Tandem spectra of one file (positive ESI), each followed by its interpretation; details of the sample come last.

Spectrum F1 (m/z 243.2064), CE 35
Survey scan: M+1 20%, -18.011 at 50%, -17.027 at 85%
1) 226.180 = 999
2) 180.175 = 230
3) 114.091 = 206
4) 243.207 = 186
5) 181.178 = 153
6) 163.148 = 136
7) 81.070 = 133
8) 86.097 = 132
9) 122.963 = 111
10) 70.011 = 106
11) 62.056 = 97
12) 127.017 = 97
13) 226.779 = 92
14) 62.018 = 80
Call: Ion formula probably C13H27N2O2+. RT 5.1 min.
Fragment ions: 81.070 = C6H9+ loss of C7H18N2O2; 86.097 = C5H12N+ loss of C8H15NO2; 114.091 = C6H12NO+ loss of C7H15NO; 163.148 = C12H19+ loss of CH8N2O2; 180.175 = C12H22N+ loss of CH5NO2; 226.180 = C13H24NO2+ loss of NH3; 243.207 = C13H27N2O2+ precursor

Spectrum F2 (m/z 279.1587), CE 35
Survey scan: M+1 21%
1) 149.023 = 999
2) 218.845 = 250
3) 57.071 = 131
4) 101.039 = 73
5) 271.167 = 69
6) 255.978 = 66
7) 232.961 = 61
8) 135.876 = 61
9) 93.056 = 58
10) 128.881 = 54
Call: Tentatively Dibutyl phthalate, CCCCOC(=O)c1ccccc1C(=O)OCCCC or a related isomer (C16H22O4, [M+H]+). Likely class: Benzene and substituted derivatives. RT 5.6 min.
Possible structures for C16H22O4 [M+H]+ (probability): Dibutyl phthalate, CCCCOC(=O)c1ccccc1C(=O)OCCCC, p=53%; Diisobutyl phthalate, CC(C)COC(=O)c1ccccc1C(=O)OCC(C)C, p=11%; Octyl hydrogen phthalate, CCCCCCCCOC(=O)c1ccccc1C(=O)O, p=6%; 2-Methyl butyl propyl phthalate, CCCOC(=O)c1ccccc1C(=O)OCC(C)CC, p=4%; not listed, p=26%
Fragment ions: 57.071 = C4H9+; 101.039 = C8H5+ loss of C8H18O4; 149.023 = C8H5O3+ loss of C8H18O

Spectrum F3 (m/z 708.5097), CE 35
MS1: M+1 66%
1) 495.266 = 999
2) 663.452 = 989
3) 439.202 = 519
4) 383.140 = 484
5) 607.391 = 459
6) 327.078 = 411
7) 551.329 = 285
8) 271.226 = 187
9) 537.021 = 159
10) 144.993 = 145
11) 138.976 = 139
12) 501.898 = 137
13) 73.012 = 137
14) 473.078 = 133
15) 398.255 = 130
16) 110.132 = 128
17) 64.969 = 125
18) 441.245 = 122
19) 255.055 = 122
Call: Ranked ion formulas (unconfirmed): C46H66N3O3+ (62% of fragment height). RT 5.8 min.

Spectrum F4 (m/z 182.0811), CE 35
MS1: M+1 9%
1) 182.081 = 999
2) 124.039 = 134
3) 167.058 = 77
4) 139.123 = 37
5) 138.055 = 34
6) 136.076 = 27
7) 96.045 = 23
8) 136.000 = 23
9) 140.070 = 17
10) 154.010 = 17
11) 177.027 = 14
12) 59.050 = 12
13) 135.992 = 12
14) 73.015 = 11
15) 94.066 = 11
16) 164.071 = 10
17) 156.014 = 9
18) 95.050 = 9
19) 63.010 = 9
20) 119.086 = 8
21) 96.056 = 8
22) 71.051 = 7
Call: Likely formula C9H11NO3 ([M+H]+, ion C9H12NO3+). A better scan would help confirm this. RT 5.9 min.
Fragment ions: 59.050 = C3H7O+ loss of C6H5NO2; 94.066 = C6H8N+ loss of C3H4O3; 95.050 = C6H7O+ loss of C3H5NO2; 96.045 = C5H6NO+ loss of C4H6O2; 124.039 = C6H6NO2+ loss of C3H6O; 136.076 = C8H10NO+ loss of CH2O2; 138.055 = C7H8NO2+ loss of C2H4O; 140.070 = C7H10NO2+ loss of C2H2O; 164.071 = C9H10NO2+ loss of H2O; 167.058 = C8H9NO3+•; 182.081 = C9H12NO3+ precursor

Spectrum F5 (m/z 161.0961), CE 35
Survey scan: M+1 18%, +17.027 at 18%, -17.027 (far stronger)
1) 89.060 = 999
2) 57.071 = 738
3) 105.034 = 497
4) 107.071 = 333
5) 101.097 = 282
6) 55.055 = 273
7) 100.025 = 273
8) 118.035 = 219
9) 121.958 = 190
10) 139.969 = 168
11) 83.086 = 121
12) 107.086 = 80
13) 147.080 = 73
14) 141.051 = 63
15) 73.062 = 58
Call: Composition C11H13O+; not identified further. Possibly formed in the source. Much of the strong signal is not assigned to this ion. RT 5.9 min.

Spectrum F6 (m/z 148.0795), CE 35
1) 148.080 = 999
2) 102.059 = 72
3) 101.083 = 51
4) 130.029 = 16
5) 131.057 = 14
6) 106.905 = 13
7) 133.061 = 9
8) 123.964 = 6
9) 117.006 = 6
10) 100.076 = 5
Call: Fragments with one fitting formula: 101.083 C3H9N4+, 100.076 C5H10NO+. RT 6.1 min.

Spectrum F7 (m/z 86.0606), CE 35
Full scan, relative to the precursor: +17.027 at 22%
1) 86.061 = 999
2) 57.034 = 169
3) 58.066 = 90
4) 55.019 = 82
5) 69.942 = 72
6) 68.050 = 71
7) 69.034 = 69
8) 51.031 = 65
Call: Likely formula C4H7NO ([M+H]+, ion C4H8NO+). RT 6.3 min.
Possible structures for C4H7NO [M+H]+ (probability): Methacrylamide, C=C(C)C(N)=O, p=10%; 2-(aminomethyl)prop-2-enal, C=C(C=O)CN, p=4%; cyclopropanecarboxamide, NC(=O)C1CC1, p=4%; 3-ethenyloxiran-2-amine, C=CC1OC1N, p=4%; not listed, p=78%
Fragment ions: 55.019 = C3H3O+ loss of CH5N; 57.034 = C3H5O+ loss of CH3N; 58.066 = C3H8N+ loss of CO; 68.050 = C4H6N+ loss of H2O; 69.034 = C4H5O+ loss of NH3; 86.061 = C4H8NO+ precursor

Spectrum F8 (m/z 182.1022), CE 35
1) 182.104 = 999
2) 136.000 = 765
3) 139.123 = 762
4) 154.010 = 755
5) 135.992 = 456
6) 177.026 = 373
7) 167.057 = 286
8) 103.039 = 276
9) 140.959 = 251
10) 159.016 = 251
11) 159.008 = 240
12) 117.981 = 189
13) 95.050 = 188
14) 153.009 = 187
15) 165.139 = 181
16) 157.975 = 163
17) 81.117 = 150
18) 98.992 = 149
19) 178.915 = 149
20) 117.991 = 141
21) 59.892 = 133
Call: Ion formula probably C6H16NO5+. A better scan would help confirm this. The spectrum may be mixed. RT 6.5 min.

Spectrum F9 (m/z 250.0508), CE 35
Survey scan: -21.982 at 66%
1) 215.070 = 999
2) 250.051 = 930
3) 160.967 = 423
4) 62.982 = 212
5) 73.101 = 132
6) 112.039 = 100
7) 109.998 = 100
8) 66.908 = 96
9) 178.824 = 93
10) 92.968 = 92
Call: Composition C7H17KNO4S+; not identified further. Another ion of the same compound would help confirm this. RT 6.6 min.

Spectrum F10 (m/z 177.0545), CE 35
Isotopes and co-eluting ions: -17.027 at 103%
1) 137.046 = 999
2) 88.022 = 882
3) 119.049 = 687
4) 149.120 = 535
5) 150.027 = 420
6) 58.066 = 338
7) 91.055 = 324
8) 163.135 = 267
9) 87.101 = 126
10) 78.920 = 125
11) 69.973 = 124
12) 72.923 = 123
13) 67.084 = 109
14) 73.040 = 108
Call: Precursor loses C3H2O3 to 91.055. Fragments with one fitting formula: 91.055 C7H7+, 73.040 C2H5N2O+. Commonly read as 91.055 (benzyl or tropylium), though other structures fit. RT 6.9 min.

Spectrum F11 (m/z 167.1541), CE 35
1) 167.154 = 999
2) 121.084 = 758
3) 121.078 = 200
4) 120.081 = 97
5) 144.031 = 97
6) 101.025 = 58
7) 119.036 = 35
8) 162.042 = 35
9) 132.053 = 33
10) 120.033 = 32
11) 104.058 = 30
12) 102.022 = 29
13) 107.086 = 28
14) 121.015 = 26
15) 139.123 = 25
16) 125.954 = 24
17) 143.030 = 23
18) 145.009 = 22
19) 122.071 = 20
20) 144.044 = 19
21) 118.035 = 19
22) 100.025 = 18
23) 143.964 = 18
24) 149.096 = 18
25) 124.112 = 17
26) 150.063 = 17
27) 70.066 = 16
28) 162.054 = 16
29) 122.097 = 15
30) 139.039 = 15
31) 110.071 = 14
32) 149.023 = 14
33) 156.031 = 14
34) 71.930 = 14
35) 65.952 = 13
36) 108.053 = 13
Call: Ion formula probably C10H19N2+. The spectrum may be mixed. RT 6.9 min.

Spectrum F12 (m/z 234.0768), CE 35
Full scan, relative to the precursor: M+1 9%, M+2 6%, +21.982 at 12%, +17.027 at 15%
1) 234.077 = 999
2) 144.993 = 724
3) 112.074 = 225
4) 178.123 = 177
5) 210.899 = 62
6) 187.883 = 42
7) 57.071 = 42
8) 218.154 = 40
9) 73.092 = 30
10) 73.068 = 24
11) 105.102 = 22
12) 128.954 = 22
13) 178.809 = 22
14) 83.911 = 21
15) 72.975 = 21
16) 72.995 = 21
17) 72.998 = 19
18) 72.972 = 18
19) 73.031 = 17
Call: Tentatively C[N+](C)(CCO)CCCS(=O)(=O)[O-] (C7H17NO4S, [M+Na]+). RT 7.2 min.
Possible structures for C7H17NO4S [M+Na]+ (probability): C[N+](C)(CCO)CCCS(=O)(=O)[O-], p=53%; not listed, p=47%
Fragment ions: 57.071 = C4H9+ loss of C3H8NNaO4S; 112.074 = C4H11NNaO+ loss of C3H6O3S; 144.993 = C3H6NaO3S+ loss of C4H11NO; 234.077 = C7H17NNaO4S+ precursor

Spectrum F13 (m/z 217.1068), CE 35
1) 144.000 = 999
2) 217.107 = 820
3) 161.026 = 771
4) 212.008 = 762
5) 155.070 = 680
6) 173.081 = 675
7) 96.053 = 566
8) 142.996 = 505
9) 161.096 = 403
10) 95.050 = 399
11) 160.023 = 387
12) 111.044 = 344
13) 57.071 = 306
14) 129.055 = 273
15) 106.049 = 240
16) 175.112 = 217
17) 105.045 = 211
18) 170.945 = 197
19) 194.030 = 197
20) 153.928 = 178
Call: Ion formula probably C10H17O5+. Much of the strong signal is not assigned to this ion. The spectrum may be mixed. RT 7.3 min.

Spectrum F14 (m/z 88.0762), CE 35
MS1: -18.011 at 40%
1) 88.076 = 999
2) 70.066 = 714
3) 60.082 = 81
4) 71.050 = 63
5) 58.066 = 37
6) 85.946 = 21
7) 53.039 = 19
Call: Likely formula C4H9NO ([M+H]+, ion C4H10NO+). RT 7.4 min.
Possible structures for C4H9NO [M+H]+ (probability): 2-methylazetidin-2-ol, CC1(O)CCN1, p=4%; 3-aminobut-3-en-2-ol, C=C(N)C(C)O, p=4%; 1-imino-2-methylpropan-2-ol, CC(C)(O)C=N, p=3%; not listed, p=89%
Fragment ions: 58.066 = C3H8N+ loss of CH2O; 60.082 = C3H10N+ loss of CO; 70.066 = C4H8N+ loss of H2O; 71.050 = C4H7O+ loss of NH3; 88.076 = C4H10NO+ precursor

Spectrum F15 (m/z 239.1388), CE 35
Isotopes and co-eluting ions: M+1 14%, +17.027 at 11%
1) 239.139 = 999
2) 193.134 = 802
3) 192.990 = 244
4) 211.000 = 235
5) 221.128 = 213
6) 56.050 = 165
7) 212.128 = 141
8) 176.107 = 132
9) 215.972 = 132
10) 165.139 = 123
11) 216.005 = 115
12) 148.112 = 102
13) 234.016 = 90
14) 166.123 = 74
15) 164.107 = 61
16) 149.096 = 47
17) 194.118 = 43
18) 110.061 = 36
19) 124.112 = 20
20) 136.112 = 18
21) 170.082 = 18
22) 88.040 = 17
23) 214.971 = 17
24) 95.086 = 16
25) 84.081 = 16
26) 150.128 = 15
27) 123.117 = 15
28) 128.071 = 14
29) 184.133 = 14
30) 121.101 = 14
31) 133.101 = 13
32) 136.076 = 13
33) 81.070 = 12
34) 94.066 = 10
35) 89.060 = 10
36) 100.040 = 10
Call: Ion formula probably C12H19N2O3+. RT 7.7 min.
Fragment ions: 56.050 = C3H6N+ loss of C9H13NO3; 110.061 = C6H8NO+ loss of C6H11NO2; 148.112 = C10H14N+ loss of C2H5NO3; 149.096 = C10H13O+ loss of C2H6N2O2; 164.107 = C10H14NO+ loss of C2H5NO2; 165.139 = C10H17N2+ loss of C2H2O3; 166.123 = C10H16NO+ loss of C2H3NO2; 176.107 = C11H14NO+ loss of CH5NO2; 193.134 = C11H17N2O+ loss of CH2O2; 194.118 = C11H16NO2+ loss of CH3NO; 212.128 = C11H18NO3+ loss of HCN; 221.128 = C12H17N2O2+ loss of H2O; 239.139 = C12H19N2O3+ precursor

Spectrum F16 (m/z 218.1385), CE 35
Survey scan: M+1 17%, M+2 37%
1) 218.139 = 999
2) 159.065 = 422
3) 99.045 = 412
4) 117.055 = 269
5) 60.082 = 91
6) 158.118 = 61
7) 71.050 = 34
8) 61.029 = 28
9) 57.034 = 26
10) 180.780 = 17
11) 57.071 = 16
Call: Likely formula C10H20NO4 ([M]+, ion C10H20NO4+). RT 8.2 min.
Fragment ions: 57.034 = C3H5O+ loss of C7H15NO3; 60.082 = C3H10N+ loss of C7H10O4; 61.029 = C2H5O2+ loss of C8H15NO2; 71.050 = C4H7O+ loss of C6H13NO3; 99.045 = C5H7O2+ loss of C5H13NO2; 117.055 = C5H9O3+ loss of C5H11NO; 158.118 = C8H16NO2+ loss of C2H4O2; 159.065 = C7H11O4+ loss of C3H9N; 218.139 = C10H20NO4+ precursor

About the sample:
Mass spectrometer: Q Exactive
Method: HILIC positive mode DDA
Run type: pooled QC
Sample metadata: chromatography: HILIC; SeQuant ZIC- pHILIC (150 x 2.1mm,5um); material: Marine particulate matter
Title: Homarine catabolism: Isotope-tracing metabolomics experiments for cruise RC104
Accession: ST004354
